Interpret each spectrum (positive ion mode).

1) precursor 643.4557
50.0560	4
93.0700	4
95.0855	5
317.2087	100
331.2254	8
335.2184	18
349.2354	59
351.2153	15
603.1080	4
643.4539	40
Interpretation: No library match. Formula candidates: C37H64NaO7+ (90% of fragment height). RT 507 s.

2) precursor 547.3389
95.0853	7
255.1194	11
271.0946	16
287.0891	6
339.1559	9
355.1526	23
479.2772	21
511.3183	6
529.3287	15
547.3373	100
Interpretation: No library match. Formula candidates: C28H52O8P+ (76% of fragment height). If right, neutral C28H51O8P, [M+H]+. If C28H52O8P+: peaks explained: 529.3287 C28H50O7P+, 511.3183 C28H48O6P+, 479.2772 C23H44O8P+, 355.1526 C14H28O8P+, 339.1559 C14H28O7P+, 287.0891 C9H20O8P+, 271.0946 C9H20O7P+, 95.0853 C7H11+. Mass differences fit H2O to 529.3287, 2 H2O to 511.3183, C5H8 to 479.2772. RT 510 s.

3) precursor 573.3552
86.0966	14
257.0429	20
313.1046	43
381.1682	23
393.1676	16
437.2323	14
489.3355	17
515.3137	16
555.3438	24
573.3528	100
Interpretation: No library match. Formula: undetermined. Mass differences fit H2O to 555.3438. Low-mass fragments fit 86.0966 C5H12N+. Possible markers: 86.0966 (leucine or isoleucine immonium). RT 511 s.

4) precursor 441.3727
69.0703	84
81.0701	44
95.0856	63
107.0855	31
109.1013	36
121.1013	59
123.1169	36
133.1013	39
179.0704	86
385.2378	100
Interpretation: Ion formula C30H49O2+; adduct and structure open. Likely class: Prenol lipids. RT 512 s.
Peak formulas, by exact mass: m/z 123.1169 C9H15+; m/z 109.1013 C8H13+; m/z 107.0855 C8H11+; m/z 95.0856 C7H11+; m/z 81.0701 C6H9+; m/z 69.0703 C5H9+

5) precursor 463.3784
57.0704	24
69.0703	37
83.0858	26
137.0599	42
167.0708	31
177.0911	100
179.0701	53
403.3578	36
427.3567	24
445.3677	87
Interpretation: Likely formula C29H50O4 ([M+H]+, ion C29H51O4+). RT 514 s.
Structure candidates for C29H50O4 [M+H]+, most likely first: CC1=C(C)C(=O)C2(CCC(C)(O)CCCC(C)CCCC(C)CCCC(C)C)OC2(C)C1=O: 0.12; Alpha-Tocospiro A, CC(=O)C1(O)C(C)=C(C)C(=O)C12CCC(C)(CCCC(C)CCCC(C)CCCC(C)C)O2: 0.08; CC1=C(CCC(C)(O)CCCC(C)CCCC(C)CCCC(C)C)C(=O)C2(C)OC2(C)C1=O: 0.08; CC(=O)C12OC(C)(CCCC(C)CCCC(C)CCCC(C)C)CCC1(O)C(=O)C(C)=C2C: 0.06; CC1=C(C)C(=O)C2(CCC(C)(CCCC(C)CCCC(C)CCCC(C)C)O2)C(C)(O)C1=O: 0.04; none of these: 0.62
Peak formulas, by exact mass: m/z 445.3677 C29H49O3+ (loss of H2O); m/z 427.3567 C29H47O2+ (loss of 2 H2O); m/z 403.3578 C27H47O2+ (loss of C2H4O2); m/z 179.0701 C10H11O3+; m/z 177.0911 C11H13O2+; m/z 167.0708 C9H11O3+; m/z 137.0599 C8H9O2+; m/z 83.0858 C6H11+; m/z 69.0703 C5H9+; m/z 57.0704 C4H9+

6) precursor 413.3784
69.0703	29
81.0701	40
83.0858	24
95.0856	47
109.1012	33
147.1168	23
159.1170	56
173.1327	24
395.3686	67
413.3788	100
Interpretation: Ion formula C29H49O+; adduct and structure open. Likely class: Steroids and steroid derivatives. RT 515 s.
Peak formulas, by exact mass: m/z 413.3788 C29H49O+ (precursor); m/z 173.1327 C13H17+; m/z 159.1170 C12H15+; m/z 147.1168 C11H15+; m/z 109.1012 C8H13+; m/z 95.0856 C7H11+; m/z 83.0858 C6H11+; m/z 81.0701 C6H9+; m/z 69.0703 C5H9+

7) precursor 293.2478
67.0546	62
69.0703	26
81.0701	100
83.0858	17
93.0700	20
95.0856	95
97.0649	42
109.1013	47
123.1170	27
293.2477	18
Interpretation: Tentatively the lipid FA 18:3 methyl ester (C19H32O2, [M+H]+). RT 516 s.
Peak formulas, by exact mass: m/z 293.2477 C19H33O2+ (precursor); m/z 123.1170 C9H15+; m/z 109.1013 C8H13+; m/z 97.0649 C6H9O+; m/z 95.0856 C7H11+; m/z 93.0700 C7H9+; m/z 83.0858 C6H11+; m/z 81.0701 C6H9+; m/z 69.0703 C5H9+; m/z 67.0546 C5H7+

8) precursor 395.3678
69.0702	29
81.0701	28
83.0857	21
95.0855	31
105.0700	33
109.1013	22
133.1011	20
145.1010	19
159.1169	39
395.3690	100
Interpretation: Likely formula C29H50O2 ([M+H-2H2O]+, ion C29H47+). Likely class: Steroids and steroid derivatives. RT 516 s.
Peak formulas, by exact mass: m/z 395.3690 C29H47+ (precursor); m/z 159.1169 C12H15+; m/z 145.1010 C11H13+; m/z 109.1013 C8H13+; m/z 105.0700 C8H9+; m/z 95.0855 C7H11+; m/z 83.0857 C6H11+; m/z 81.0701 C6H9+; m/z 69.0702 C5H9+

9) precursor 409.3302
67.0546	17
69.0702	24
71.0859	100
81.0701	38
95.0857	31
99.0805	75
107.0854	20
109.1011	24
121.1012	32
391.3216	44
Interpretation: Ion formula C25H45O4+; adduct and structure open. A better scan would help confirm this. RT 517 s.
Peak formulas, by exact mass: m/z 391.3216 C25H43O3+ (loss of H2O); m/z 109.1011 C8H13+; m/z 107.0854 C8H11+; m/z 99.0805 C6H11O+; m/z 95.0857 C7H11+; m/z 81.0701 C6H9+; m/z 71.0859 C5H11+; m/z 69.0702 C5H9+; m/z 67.0546 C5H7+

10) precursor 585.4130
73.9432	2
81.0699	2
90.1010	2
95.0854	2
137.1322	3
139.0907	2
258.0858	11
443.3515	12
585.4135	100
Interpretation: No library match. Formula candidates: C34H58NaO6+ (73% of fragment height). Low-mass fragments fit 137.1322 C10H17+, 95.0854 C7H11+, 81.0699 C6H9+. RT 519 s.

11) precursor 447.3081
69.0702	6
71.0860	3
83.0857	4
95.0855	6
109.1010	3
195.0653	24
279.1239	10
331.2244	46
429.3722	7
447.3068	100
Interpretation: Likely formula C25H44O5 ([M+Na]+, ion C25H44NaO5+). Another ion of the same compound would help confirm this. RT 520 s.
Peak formulas, by exact mass: m/z 447.3068 C25H44NaO5+ (precursor); m/z 331.2244 C19H32NaO3+; m/z 195.0653 C10H11O4+; m/z 109.1010 C8H13+; m/z 95.0855 C7H11+; m/z 83.0857 C6H11+; m/z 71.0860 C5H11+; m/z 69.0702 C5H9+

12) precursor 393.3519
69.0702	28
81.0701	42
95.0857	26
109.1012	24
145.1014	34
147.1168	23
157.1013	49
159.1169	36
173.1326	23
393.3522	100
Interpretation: Ion formula probably C29H45+. RT 524 s.
Peak formulas, by exact mass: m/z 393.3522 C29H45+ (precursor); m/z 173.1326 C13H17+; m/z 159.1169 C12H15+; m/z 157.1013 C12H13+; m/z 147.1168 C11H15+; m/z 145.1014 C11H13+; m/z 109.1012 C8H13+; m/z 95.0857 C7H11+; m/z 81.0701 C6H9+; m/z 69.0702 C5H9+

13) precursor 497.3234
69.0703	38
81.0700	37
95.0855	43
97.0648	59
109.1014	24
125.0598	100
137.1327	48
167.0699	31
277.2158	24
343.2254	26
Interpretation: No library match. Formula candidates: C24H50O8P+ (92% of fragment height). Low-mass fragments fit 137.1327 C10H17+, 125.0598 C7H9O2+, 109.1014 C8H13+, 97.0648 C6H9O+, 95.0855 C7H11+, 81.0700 C6H9+, 69.0703 C5H9+. RT 524 s.

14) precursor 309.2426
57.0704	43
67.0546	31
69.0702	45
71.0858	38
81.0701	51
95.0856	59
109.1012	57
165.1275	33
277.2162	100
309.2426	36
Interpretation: Tentatively the lipid FA 18:3;O methyl ester (C19H32O3, [M+H]+). RT 525 s.
Peak formulas, by exact mass: m/z 309.2426 C19H33O3+ (precursor); m/z 277.2162 C18H29O2+ (loss of CH4O); m/z 165.1275 C11H17O+; m/z 109.1012 C8H13+; m/z 95.0856 C7H11+; m/z 81.0701 C6H9+; m/z 71.0858 C5H11+; m/z 69.0702 C5H9+; m/z 67.0546 C5H7+; m/z 57.0704 C4H9+

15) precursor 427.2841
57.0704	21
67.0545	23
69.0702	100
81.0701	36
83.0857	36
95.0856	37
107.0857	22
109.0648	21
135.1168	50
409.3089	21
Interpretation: Ion formula probably C27H39O4+. RT 526 s.
Peak formulas, by exact mass: m/z 109.0648 C7H9O+; m/z 107.0857 C8H11+; m/z 95.0856 C7H11+; m/z 83.0857 C6H11+; m/z 81.0701 C6H9+; m/z 69.0702 C5H9+; m/z 67.0545 C5H7+; m/z 57.0704 C4H9+

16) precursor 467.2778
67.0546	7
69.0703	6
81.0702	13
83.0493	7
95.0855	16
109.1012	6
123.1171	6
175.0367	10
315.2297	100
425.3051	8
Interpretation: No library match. Formula: undetermined. Low-mass fragments fit 123.1171 C9H15+, 109.1012 C8H13+, 95.0855 C7H11+, 83.0493 C5H7O+, 81.0702 C6H9+, 69.0703 C5H9+, 67.0546 C5H7+. RT 528 s.

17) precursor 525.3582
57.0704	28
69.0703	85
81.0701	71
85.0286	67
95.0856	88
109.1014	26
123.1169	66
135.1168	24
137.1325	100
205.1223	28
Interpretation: Likely formula C33H48O5 ([M+H]+, ion C33H49O5+). RT 529 s.
Structure candidates for C33H48O5 [M+H]+, most likely first: C=C(C)CCC1(CCC(=C)CCC=C(C)C)C(=O)C2=C(OC(C)C(C)C2=O)C(C(CCC)CC(C)=O)=C1O: 0.07; CC(=O)C12C(=O)C(CC=C(C)C)=C3OC(C(C)(C)O)CC3(CC(CC=C(C)C)C1(C)CCC=C(C)C)C2=O: 0.04; none of these: 0.89
Peak formulas, by exact mass: m/z 205.1223 C13H17O2+; m/z 137.1325 C10H17+; m/z 123.1169 C9H15+; m/z 109.1014 C8H13+; m/z 95.0856 C7H11+; m/z 85.0286 C4H5O2+; m/z 81.0701 C6H9+; m/z 69.0703 C5H9+; m/z 57.0704 C4H9+

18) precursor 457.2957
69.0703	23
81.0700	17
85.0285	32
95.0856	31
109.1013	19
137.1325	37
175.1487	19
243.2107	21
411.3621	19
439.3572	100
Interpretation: Ion formula probably C28H41O5+. Another ion of the same compound would help confirm this. RT 530 s.
Peak formulas, by exact mass: m/z 243.2107 C18H27+; m/z 175.1487 C13H19+; m/z 137.1325 C10H17+; m/z 109.1013 C8H13+; m/z 95.0856 C7H11+; m/z 85.0285 C4H5O2+; m/z 81.0700 C6H9+; m/z 69.0703 C5H9+

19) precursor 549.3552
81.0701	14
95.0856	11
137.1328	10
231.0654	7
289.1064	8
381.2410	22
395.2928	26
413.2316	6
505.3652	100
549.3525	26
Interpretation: Ion formula probably C28H54O8P+. Another ion of the same compound would help confirm this. RT 532 s.
Peak formulas, by exact mass: m/z 549.3525 C28H54O8P+ (precursor); m/z 505.3652 C27H54O6P+ (loss of CO2); m/z 395.2928 C20H44O5P+; m/z 381.2410 C18H38O6P+; m/z 231.0654 C13H11O4+; m/z 137.1328 C10H17+; m/z 95.0856 C7H11+; m/z 81.0701 C6H9+

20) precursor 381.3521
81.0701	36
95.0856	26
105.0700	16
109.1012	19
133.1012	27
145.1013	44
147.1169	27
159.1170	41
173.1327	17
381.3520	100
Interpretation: Likely formula C28H48O2 ([M+H-2H2O]+, ion C28H45+). Likely class: Steroids and steroid derivatives. RT 533 s.
Peak formulas, by exact mass: m/z 381.3520 C28H45+ (precursor); m/z 173.1327 C13H17+; m/z 159.1170 C12H15+; m/z 147.1169 C11H15+; m/z 145.1013 C11H13+; m/z 109.1012 C8H13+; m/z 105.0700 C8H9+; m/z 95.0856 C7H11+; m/z 81.0701 C6H9+

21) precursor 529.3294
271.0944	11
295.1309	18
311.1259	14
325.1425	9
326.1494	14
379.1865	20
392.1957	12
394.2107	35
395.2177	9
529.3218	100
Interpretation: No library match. Formula: undetermined. RT 536 s.

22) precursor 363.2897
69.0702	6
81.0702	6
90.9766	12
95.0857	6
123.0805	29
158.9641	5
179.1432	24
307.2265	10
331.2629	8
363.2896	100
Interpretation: Tentatively methyl 11-(3,4-dimethyl-5-pentylfuran-2-yl)undec-10-enoate, CCCCCc1oc(C=CCCCCCCCCC(=O)OC)c(C)c1C or a related isomer (C23H38O3, [M+H]+). RT 537 s.
Structure candidates for C23H38O3 [M+H]+, most likely first: methyl 11-(3,4-dimethyl-5-pentylfuran-2-yl)undec-10-enoate, CCCCCc1oc(C=CCCCCCCCCC(=O)OC)c(C)c1C: 0.48; none of these: 0.52
Peak formulas, by exact mass: m/z 363.2896 C23H39O3+ (precursor); m/z 331.2629 C22H35O2+ (loss of CH4O); m/z 307.2265 C19H31O3+ (loss of C4H8); m/z 179.1432 C12H19O+; m/z 123.0805 C8H11O+; m/z 95.0857 C7H11+; m/z 81.0702 C6H9+; m/z 69.0702 C5H9+

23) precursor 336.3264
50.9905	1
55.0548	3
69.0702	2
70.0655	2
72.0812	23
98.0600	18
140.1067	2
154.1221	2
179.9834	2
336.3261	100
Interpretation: Likely formula C22H41NO ([M+H]+, ion C22H42NO+). Likely class: Pyrrolidines. RT 537 s.
Peak formulas, by exact mass: m/z 336.3261 C22H42NO+ (precursor); m/z 154.1221 C9H16NO+; m/z 140.1067 C8H14NO+; m/z 98.0600 C5H8NO+; m/z 72.0812 C4H10N+; m/z 70.0655 C4H8N+; m/z 69.0702 C5H9+; m/z 55.0548 C4H7+

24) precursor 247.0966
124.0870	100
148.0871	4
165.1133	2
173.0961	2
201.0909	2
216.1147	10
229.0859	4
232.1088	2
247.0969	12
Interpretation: Ion formula C14H15O4+; adduct and structure open. A better scan would help confirm this. RT 539 s.

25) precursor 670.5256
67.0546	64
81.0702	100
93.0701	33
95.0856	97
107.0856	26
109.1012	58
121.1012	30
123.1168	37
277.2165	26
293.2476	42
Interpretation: Likely formula C38H68O8 ([M+NH4]+, ion C38H72NO8+). RT 540 s.
Peak formulas, by exact mass: m/z 293.2476 C19H33O2+; m/z 277.2165 C18H29O2+; m/z 123.1168 C9H15+; m/z 109.1012 C8H13+; m/z 107.0856 C8H11+; m/z 95.0856 C7H11+; m/z 93.0701 C7H9+; m/z 81.0702 C6H9+; m/z 67.0546 C5H7+

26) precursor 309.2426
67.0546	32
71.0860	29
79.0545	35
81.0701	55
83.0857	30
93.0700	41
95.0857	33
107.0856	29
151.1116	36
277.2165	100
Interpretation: Probably FA 18:3;O methyl ester, C19H32O3, as [M+H]+. RT 548 s.
Peak formulas, by exact mass: m/z 277.2165 C18H29O2+ (loss of CH4O); m/z 151.1116 C10H15O+; m/z 107.0856 C8H11+; m/z 95.0857 C7H11+; m/z 93.0700 C7H9+; m/z 83.0857 C6H11+; m/z 81.0701 C6H9+; m/z 79.0545 C6H7+; m/z 71.0860 C5H11+; m/z 67.0546 C5H7+

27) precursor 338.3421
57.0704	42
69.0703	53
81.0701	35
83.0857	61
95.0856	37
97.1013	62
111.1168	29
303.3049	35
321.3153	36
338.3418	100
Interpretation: Likely formula C22H43NO ([M+H]+, ion C22H44NO+). Likely class: Fatty Acyls. RT 549 s.
Peak formulas, by exact mass: m/z 338.3418 C22H44NO+ (precursor); m/z 321.3153 C22H41O+ (loss of NH3); m/z 303.3049 C22H39+ (loss of H2O + NH3); m/z 111.1168 C8H15+; m/z 97.1013 C7H13+; m/z 95.0856 C7H11+; m/z 83.0857 C6H11+; m/z 81.0701 C6H9+; m/z 69.0703 C5H9+; m/z 57.0704 C4H9+

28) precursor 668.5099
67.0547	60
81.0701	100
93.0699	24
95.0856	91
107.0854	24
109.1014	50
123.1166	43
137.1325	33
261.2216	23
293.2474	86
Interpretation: Ion formula probably C38H70NO8+. RT 550 s.
Peak formulas, by exact mass: m/z 293.2474 C19H33O2+; m/z 261.2216 C18H29O+; m/z 137.1325 C10H17+; m/z 123.1166 C9H15+; m/z 109.1014 C8H13+; m/z 107.0854 C8H11+; m/z 95.0856 C7H11+; m/z 93.0699 C7H9+; m/z 81.0701 C6H9+; m/z 67.0547 C5H7+

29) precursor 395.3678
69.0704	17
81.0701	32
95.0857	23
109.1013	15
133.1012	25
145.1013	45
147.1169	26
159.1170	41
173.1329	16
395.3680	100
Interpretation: Likely formula C29H50O2 ([M+H-2H2O]+, ion C29H47+). RT 551 s.
Peak formulas, by exact mass: m/z 395.3680 C29H47+ (precursor); m/z 173.1329 C13H17+; m/z 159.1170 C12H15+; m/z 147.1169 C11H15+; m/z 145.1013 C11H13+; m/z 109.1013 C8H13+; m/z 95.0857 C7H11+; m/z 81.0701 C6H9+; m/z 69.0704 C5H9+

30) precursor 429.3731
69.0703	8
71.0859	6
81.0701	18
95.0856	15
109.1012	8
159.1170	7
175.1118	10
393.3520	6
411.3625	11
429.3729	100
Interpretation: Tentatively CCC(CCC(C)C1CCC2C3C(=O)C=C4CC(O)CCC4(C)C3CCC12C)C(C)C or a related isomer (C29H48O2, [M+H]+). RT 558 s.
Structure candidates for C29H48O2 [M+H]+, most likely first: CCC(CCC(C)C1CCC2C3C(=O)C=C4CC(O)CCC4(C)C3CCC12C)C(C)C: 0.40; Stigmastane-3,6-dione, CCC(CCC(C)C1CCC2C3CC(=O)C4CC(=O)CCC4(C)C3CCC12C)C(C)C: 0.08; CCC(CCC(C)C1CCC2C3C(C=O)=C4CC(O)CCC4(C)C3CCC12C)C(C)C: 0.04; CCC(CCC(C)C1CCC2C3C(=O)C(=O)C4CCCCC4(C)C3CCC12C)C(C)C: 0.03; none of these: 0.45
Peak formulas, by exact mass: m/z 429.3729 C29H49O2+ (precursor); m/z 411.3625 C29H47O+ (loss of H2O); m/z 393.3520 C29H45+ (loss of 2 H2O); m/z 175.1118 C12H15O+; m/z 159.1170 C12H15+; m/z 109.1012 C8H13+; m/z 95.0856 C7H11+; m/z 81.0701 C6H9+; m/z 71.0859 C5H11+; m/z 69.0703 C5H9+

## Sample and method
Source given for the study: environmental samples
MS platform: Q Exactive
Method: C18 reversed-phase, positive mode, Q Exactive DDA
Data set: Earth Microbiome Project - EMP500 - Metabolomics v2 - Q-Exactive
